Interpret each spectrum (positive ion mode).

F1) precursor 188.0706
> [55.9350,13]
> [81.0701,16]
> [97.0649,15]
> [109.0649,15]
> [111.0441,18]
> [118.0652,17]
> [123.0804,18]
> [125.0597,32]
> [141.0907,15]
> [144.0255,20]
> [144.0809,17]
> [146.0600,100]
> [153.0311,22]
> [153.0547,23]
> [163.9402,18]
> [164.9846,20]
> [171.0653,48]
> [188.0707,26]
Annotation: Composition C11H10NO2+; not identified further. Eluted at 1.0 min.

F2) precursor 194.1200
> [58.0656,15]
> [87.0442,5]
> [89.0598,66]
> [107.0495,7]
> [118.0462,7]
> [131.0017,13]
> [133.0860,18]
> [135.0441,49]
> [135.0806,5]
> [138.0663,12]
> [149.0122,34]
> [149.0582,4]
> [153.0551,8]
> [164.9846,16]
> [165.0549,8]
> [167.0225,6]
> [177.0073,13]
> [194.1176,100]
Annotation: Likely formula C11H15NO2 ([M+H]+, ion C11H16NO2+). Eluted at 1.0 min.
Peak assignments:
m/z 58.0656 C3H8N+
m/z 87.0442 C4H7O2+
m/z 107.0495 C7H7O+
m/z 135.0441 C8H7O2+
m/z 135.0806 C9H11O+
m/z 194.1176 precursor

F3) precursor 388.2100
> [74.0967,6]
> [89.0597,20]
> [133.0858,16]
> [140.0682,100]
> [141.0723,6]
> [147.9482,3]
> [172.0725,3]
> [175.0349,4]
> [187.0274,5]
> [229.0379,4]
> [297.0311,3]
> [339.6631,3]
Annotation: Ion formula probably C22H30NO5+. A better scan would help confirm this. Much of the strong signal is not assigned to this ion. Eluted at 1.0 min.

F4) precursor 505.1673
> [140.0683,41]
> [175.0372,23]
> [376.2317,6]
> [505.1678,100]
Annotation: Ion formula probably C23H30NaO11+. A better scan would help confirm this. Eluted at 1.0 min.

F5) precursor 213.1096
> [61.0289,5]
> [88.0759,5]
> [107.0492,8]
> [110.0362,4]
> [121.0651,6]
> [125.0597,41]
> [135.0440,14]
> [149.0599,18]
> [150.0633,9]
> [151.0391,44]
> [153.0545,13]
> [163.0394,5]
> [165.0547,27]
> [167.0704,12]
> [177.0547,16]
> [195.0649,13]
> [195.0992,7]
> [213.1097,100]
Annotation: Ion formula probably C9H18NaO4+. The call may need more than this one scan. Much of the strong signal is not assigned to this ion. Eluted at 1.1 min.

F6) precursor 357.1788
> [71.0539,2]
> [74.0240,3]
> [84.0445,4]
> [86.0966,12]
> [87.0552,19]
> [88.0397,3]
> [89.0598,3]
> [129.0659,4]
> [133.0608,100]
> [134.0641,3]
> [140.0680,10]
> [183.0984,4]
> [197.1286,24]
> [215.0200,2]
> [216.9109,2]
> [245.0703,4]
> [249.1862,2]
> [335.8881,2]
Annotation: Likely formula C15H24N4O6 ([M+H]+, ion C15H25N4O6+). Eluted at 1.1 min.
Possible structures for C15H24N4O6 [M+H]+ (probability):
0.06 CC(C)CC(NC(=O)C1CCC(=O)N1)C(=O)NC(CC(N)=O)C(=O)O (in silico)
0.05 CCC(C)C(NC(=O)C1CCC(=O)N1)C(=O)NC(CC(N)=O)C(=O)O (in silico)
0.89 not listed
Peak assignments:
m/z 86.0966 C5H12N+
m/z 87.0552 C3H7N2O+
m/z 133.0608 C4H9N2O3+
m/z 197.1286 C10H17N2O2+

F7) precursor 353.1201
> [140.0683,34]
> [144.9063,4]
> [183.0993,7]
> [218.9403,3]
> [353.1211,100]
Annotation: Ion formula probably C15H22NaO8+. A better scan would help confirm this. Eluted at 1.1 min.

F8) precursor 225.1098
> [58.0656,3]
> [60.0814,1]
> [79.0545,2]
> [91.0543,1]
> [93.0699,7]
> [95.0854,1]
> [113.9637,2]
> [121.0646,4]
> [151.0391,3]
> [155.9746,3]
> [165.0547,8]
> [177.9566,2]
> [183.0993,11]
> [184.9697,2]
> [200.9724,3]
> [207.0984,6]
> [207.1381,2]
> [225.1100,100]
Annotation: Likely formula C10H18O4 ([M+Na]+, ion C10H18NaO4+). A better scan would help confirm this. Eluted at 1.1 min.
Peak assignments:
m/z 79.0545 C6H7+
m/z 91.0543 C7H7+
m/z 93.0699 C7H9+
m/z 95.0854 C7H11+
m/z 121.0646 C8H9O+
m/z 183.0993 C8H16NaO3+
m/z 207.0984 C10H16NaO3+
m/z 225.1100 precursor

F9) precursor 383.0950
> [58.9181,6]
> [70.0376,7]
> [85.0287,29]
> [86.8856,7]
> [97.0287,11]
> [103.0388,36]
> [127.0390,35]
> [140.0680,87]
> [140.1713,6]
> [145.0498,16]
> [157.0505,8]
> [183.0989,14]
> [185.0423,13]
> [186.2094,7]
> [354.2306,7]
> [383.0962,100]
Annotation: Likely formula C15H20O10 ([M+Na]+, ion C15H20NaO10+). Eluted at 1.1 min.
Possible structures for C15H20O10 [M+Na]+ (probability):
0.06 Glucosyringic acid, COc1cc(C(=O)O)cc(OC)c1OC1OC(CO)C(O)C(O)C1O
0.04 Benzoic acid + 1O, 2MeO, O-Hex, COc1cc(C(=O)OC2OC(CO)C(O)C(O)C2O)cc(OC)c1O
0.90 not listed
Peak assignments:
m/z 85.0287 C4H5O2+
m/z 97.0287 C5H5O2+
m/z 103.0388 C4H7O3+
m/z 127.0390 C6H7O3+
m/z 145.0498 C6H9O4+
m/z 157.0505 C7H9O4+
m/z 183.0989 C8H16NaO3+
m/z 185.0423 C6H10NaO5+
m/z 383.0962 precursor

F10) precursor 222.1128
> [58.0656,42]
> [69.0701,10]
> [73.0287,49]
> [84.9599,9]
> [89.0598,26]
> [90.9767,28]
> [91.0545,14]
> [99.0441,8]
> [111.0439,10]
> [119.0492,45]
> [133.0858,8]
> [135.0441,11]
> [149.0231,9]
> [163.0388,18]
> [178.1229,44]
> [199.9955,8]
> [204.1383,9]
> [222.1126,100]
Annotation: Ion formula probably C12H16NO3+. Eluted at 1.1 min.
Peak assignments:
m/z 58.0656 C3H8N+
m/z 69.0701 C5H9+
m/z 73.0287 C3H5O2+
m/z 91.0545 C7H7+
m/z 99.0441 C5H7O2+
m/z 111.0439 C6H7O2+
m/z 119.0492 C8H7O+
m/z 135.0441 C8H7O2+
m/z 149.0231 C8H5O3+
m/z 163.0388 C9H7O3+
m/z 178.1229 C11H16NO+
m/z 222.1126 precursor

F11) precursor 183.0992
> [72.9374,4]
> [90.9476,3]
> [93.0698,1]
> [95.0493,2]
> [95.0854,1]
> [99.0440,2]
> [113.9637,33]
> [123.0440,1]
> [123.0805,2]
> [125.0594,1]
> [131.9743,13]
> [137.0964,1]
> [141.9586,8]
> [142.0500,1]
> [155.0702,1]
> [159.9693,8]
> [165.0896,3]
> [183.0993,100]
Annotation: Composition C6H11N6O+; not identified further. A better scan would help confirm this. Eluted at 1.1 min.

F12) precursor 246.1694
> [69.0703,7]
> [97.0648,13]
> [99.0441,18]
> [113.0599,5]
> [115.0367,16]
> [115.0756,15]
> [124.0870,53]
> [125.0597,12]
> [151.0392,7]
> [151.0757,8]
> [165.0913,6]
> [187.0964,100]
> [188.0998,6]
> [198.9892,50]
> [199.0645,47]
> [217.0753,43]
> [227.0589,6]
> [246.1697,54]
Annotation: Likely formula C12H24NO4 ([M]+, ion C12H24NO4+). Eluted at 1.1 min.

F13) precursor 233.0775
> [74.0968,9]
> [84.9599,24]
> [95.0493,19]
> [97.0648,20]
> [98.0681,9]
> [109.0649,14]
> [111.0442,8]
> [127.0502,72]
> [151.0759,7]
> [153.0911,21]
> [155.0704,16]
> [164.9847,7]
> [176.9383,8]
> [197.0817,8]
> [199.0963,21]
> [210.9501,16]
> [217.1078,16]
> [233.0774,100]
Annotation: Ion formula probably C11H14NaO4+. A better scan would help confirm this. Eluted at 1.1 min.

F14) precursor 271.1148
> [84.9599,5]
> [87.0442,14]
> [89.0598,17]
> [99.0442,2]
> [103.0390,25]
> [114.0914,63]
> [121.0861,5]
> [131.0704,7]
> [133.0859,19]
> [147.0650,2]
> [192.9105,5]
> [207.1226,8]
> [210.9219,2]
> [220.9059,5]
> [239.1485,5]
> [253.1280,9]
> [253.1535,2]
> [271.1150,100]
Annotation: Ion formula probably C11H20NaO6+. A better scan would help confirm this. Eluted at 1.1 min.
Peak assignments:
m/z 87.0442 C4H7O2+
m/z 89.0598 C4H9O2+
m/z 103.0390 C4H7O3+
m/z 121.0861 C5H13O3+
m/z 131.0704 C6H11O3+
m/z 133.0859 C6H13O3+
m/z 207.1226 C9H19O5+
m/z 271.1150 precursor

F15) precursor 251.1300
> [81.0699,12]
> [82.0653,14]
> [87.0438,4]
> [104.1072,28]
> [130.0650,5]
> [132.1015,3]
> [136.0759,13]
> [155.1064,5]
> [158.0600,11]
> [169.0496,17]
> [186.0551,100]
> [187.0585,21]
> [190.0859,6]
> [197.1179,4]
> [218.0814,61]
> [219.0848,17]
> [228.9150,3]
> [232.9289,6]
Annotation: Low-mass fragments fit 130.0650 C9H8N+, 82.0653 C5H8N+, 81.0699 C6H9+. Eluted at 1.2 min.

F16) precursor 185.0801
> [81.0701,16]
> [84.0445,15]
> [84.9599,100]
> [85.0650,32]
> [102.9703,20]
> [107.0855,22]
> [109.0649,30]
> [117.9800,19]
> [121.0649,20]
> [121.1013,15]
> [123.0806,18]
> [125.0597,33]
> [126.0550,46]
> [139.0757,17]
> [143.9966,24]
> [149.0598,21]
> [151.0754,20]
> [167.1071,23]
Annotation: Likely formula C9H12O4 ([M+H]+, ion C9H13O4+). Eluted at 1.2 min.

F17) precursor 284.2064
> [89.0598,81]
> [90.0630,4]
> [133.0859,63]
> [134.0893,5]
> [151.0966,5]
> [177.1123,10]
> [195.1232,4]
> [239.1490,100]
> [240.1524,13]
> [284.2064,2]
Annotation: [M+NH4]+ of C12H26O6; best candidate, uncertain: 3,6,9,12,15-Pentaoxaheptadecan-1-ol, CCOCCOCCOCCOCCOCCO. Likely class: Organooxygen compounds. Eluted at 1.2 min.
Possible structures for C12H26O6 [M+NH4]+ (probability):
0.55 3,6,9,12,15-Pentaoxaheptadecan-1-ol, CCOCCOCCOCCOCCOCCO
0.45 not listed
Peak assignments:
m/z 89.0598 C4H9O2+
m/z 133.0859 C6H13O3+
m/z 151.0966 C6H15O4+
m/z 195.1232 C8H19O5+
m/z 239.1490 C10H23O6+
m/z 284.2064 precursor

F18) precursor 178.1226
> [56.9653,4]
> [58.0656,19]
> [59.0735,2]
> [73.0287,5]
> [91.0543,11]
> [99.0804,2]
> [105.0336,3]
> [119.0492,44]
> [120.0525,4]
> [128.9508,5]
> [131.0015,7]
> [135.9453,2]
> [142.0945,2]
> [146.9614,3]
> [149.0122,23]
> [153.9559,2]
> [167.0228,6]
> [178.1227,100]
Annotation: Likely formula C11H16NO ([M]+, ion C11H16NO+). Eluted at 1.2 min.
Possible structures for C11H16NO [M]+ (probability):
0.50 trimethyl(phenacyl)azanium, C[N+](C)(C)CC(=O)c1ccccc1
0.50 not listed
Peak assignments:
m/z 58.0656 C3H8N+
m/z 91.0543 C7H7+
m/z 99.0804 C6H11O+
m/z 105.0336 C7H5O+
m/z 119.0492 C8H7O+
m/z 178.1227 precursor

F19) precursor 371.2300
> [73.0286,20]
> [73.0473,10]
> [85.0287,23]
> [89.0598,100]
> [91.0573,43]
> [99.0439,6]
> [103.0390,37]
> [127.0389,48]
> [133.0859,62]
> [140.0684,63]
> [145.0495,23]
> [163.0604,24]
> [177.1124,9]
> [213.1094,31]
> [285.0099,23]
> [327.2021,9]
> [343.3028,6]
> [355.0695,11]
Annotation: Likely Octaethylene glycol, OCCOCCOCCOCCOCCOCCOCCOCCO or a close isomer (C16H34O9, [M+H]+). Eluted at 1.2 min.
Possible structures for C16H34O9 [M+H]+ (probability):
0.48 Octaethylene glycol, OCCOCCOCCOCCOCCOCCOCCOCCO
0.52 not listed
Peak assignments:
m/z 73.0286 C3H5O2+
m/z 85.0287 C4H5O2+
m/z 89.0598 C4H9O2+
m/z 99.0439 C5H7O2+
m/z 103.0390 C4H7O3+
m/z 127.0389 C6H7O3+
m/z 133.0859 C6H13O3+
m/z 145.0495 C6H9O4+
m/z 163.0604 C6H11O5+
m/z 177.1124 C8H17O4+
m/z 327.2021 C14H31O8+

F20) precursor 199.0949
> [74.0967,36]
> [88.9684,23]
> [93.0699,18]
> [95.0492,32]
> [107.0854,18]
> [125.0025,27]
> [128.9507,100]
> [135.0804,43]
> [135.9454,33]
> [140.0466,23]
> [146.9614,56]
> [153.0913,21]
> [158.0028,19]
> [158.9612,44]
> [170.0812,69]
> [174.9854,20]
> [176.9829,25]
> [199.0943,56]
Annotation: Low-mass fragments fit 107.0854 C8H11+, 95.0492 C6H7O+, 93.0699 C7H9+. Eluted at 1.2 min.

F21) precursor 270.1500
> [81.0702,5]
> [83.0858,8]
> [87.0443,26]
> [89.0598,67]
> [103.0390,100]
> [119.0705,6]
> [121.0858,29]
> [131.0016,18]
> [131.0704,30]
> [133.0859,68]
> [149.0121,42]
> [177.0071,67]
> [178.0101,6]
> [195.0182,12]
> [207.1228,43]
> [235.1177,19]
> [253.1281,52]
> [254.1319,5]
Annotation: Ion formula probably C17H20NO2+. The call may need more than this one scan. Much of the strong signal is not assigned to this ion. Eluted at 1.2 min.

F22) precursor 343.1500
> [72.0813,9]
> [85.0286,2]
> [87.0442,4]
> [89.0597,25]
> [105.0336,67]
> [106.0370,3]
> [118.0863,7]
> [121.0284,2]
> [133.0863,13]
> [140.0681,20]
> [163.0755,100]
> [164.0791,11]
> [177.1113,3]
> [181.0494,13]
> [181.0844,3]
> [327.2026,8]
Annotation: Ion formula probably C15H23N2O7+. Another ion of the same compound would help confirm this. Eluted at 1.2 min.
Peak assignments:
m/z 72.0813 C4H10N+
m/z 89.0597 C4H9O2+
m/z 105.0336 C7H5O+
m/z 118.0863 C5H12NO2+
m/z 133.0863 C6H13O3+
m/z 163.0755 C10H11O2+
m/z 181.0494 C9H9O4+

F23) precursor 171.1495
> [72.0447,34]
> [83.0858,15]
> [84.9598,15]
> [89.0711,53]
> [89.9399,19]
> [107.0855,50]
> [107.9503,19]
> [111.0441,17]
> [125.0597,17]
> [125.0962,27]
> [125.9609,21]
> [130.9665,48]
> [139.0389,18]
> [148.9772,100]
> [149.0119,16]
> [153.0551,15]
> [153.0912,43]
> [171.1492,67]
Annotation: Ion formula probably C9H19N2O+. Much of the strong signal is not assigned to this ion. Eluted at 1.2 min.

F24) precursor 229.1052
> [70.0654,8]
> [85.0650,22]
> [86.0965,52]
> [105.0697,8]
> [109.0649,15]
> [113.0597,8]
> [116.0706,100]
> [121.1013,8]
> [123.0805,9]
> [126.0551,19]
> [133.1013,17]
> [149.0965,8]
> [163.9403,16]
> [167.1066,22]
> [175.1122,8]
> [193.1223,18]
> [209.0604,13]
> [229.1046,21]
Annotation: Low-mass fragments fit 121.1013 C9H13+, 109.0649 C7H9O+, 105.0697 C8H9+, 86.0965 C5H12N+, 85.0650 C5H9O+, 70.0654 C4H8N+. Possible markers: 86.0965 (leucine or isoleucine immonium). Eluted at 1.2 min.

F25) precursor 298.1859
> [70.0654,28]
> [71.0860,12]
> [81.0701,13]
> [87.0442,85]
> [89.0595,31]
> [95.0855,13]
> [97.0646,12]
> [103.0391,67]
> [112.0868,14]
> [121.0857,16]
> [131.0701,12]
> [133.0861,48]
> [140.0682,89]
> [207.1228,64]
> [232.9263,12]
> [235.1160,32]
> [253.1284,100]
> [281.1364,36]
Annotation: Composition C12H28NO7+; not identified further. A better scan would help confirm this. Eluted at 1.2 min.
Peak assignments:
m/z 71.0860 C5H11+
m/z 81.0701 C6H9+
m/z 87.0442 C4H7O2+
m/z 89.0595 C4H9O2+
m/z 95.0855 C7H11+
m/z 97.0646 C6H9O+
m/z 103.0391 C4H7O3+
m/z 121.0857 C5H13O3+
m/z 131.0701 C6H11O3+
m/z 133.0861 C6H13O3+
m/z 207.1228 C9H19O5+
m/z 253.1284 C10H21O7+

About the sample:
Organism or sample type: Homo sapiens
MS platform: Q Exactive
Study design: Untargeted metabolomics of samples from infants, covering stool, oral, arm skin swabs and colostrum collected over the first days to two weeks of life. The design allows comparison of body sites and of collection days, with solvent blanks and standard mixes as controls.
This injection: method: C18 reverse phase, positive ESI, Q Exactive; time: day 1; extract: ethanol-water (9:1); material: feces
